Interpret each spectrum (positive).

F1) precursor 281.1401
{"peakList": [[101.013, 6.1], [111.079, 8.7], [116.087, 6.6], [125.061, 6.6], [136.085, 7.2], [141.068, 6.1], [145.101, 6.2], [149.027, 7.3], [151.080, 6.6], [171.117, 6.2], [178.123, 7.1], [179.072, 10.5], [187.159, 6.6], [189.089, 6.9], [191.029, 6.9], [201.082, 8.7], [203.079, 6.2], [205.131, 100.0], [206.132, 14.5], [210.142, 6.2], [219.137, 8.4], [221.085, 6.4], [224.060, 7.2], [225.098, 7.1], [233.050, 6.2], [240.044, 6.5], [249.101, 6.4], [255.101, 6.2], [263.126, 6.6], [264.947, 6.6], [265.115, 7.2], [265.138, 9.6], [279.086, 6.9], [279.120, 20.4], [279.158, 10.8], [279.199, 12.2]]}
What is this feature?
Ion formula probably C15H21O5+. A better scan would help confirm this. Much of the strong signal is not assigned to this ion. Retention 176 s.

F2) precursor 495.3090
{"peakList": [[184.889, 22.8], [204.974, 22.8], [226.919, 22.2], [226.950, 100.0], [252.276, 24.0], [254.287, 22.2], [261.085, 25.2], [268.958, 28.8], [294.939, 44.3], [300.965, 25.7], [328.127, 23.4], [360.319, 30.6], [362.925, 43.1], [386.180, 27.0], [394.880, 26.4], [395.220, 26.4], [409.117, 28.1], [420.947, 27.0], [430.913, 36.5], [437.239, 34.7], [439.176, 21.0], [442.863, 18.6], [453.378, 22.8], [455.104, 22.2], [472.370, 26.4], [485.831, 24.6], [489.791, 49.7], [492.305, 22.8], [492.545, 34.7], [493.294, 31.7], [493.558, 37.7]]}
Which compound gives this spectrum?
Ion formula probably C29H44NaO5+. Another ion of the same compound would help confirm this. Retention 605 s.

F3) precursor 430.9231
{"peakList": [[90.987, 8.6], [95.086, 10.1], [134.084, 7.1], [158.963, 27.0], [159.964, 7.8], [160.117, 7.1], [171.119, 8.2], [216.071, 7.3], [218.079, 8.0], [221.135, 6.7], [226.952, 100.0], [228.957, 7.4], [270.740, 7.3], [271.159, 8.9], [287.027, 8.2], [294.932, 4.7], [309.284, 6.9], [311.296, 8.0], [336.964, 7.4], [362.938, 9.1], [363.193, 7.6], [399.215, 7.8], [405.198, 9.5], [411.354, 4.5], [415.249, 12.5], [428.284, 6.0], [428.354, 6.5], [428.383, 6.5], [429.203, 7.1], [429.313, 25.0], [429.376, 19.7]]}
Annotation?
Likely inorganic or metal-containing ion. A better scan would help confirm this. Estimated probability 0.53. Retention 628 s.

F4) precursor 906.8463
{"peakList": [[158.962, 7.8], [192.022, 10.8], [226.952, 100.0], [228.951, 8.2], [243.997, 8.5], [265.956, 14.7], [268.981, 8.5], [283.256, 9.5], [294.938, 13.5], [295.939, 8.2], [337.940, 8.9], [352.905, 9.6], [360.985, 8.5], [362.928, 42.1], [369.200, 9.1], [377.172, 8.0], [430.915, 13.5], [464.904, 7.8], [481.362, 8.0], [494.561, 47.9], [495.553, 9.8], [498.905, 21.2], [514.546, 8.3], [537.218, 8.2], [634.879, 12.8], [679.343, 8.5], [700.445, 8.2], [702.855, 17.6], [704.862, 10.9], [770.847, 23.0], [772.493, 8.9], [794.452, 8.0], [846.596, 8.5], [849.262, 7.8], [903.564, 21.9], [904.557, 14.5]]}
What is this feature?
Ion formula probably C57H112NO6+. Much of the strong signal is not assigned to this ion. Retention 679 s.

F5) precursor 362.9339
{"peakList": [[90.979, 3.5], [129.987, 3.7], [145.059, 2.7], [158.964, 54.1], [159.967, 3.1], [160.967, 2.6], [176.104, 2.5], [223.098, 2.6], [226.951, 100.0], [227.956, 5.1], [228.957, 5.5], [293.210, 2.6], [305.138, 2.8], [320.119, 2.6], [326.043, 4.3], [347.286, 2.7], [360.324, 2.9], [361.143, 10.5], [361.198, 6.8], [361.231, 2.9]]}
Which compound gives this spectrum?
Likely inorganic or metal-containing ion. Estimated probability 0.80. Retention 706 s.

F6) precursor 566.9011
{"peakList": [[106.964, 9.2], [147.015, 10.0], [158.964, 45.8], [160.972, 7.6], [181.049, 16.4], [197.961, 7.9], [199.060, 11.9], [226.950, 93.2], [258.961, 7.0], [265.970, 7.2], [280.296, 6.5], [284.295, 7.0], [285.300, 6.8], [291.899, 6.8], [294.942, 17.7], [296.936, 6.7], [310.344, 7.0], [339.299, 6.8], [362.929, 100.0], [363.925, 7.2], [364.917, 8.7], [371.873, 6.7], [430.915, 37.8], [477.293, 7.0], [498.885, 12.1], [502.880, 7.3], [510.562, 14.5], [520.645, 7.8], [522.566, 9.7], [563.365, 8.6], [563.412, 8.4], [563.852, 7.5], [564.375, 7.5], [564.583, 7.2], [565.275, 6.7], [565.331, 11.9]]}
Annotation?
Likely inorganic or metal-containing ion. A better scan would help confirm this. Estimated probability 0.78. Retention 741 s.

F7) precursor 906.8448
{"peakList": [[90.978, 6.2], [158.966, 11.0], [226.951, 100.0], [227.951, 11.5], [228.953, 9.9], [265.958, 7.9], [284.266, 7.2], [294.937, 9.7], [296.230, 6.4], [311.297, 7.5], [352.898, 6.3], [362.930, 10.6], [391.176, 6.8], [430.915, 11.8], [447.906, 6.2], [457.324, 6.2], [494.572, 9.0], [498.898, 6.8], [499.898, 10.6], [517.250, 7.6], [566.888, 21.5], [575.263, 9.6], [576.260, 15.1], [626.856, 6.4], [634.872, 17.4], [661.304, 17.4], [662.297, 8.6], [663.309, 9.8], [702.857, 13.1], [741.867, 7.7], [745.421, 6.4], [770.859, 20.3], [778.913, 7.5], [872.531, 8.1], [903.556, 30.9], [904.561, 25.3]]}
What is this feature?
Ion formula probably C57H112NO6+. A better scan would help confirm this. Much of the strong signal is not assigned to this ion. Retention 743 s.

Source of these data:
Sample origin: Cyanobacteria
Acquired on: maXis
Preparation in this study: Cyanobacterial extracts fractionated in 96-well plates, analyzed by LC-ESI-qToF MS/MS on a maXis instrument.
Method: LC-ESI-qToF MS/MS, maXis
Dataset: Cyanobacteria
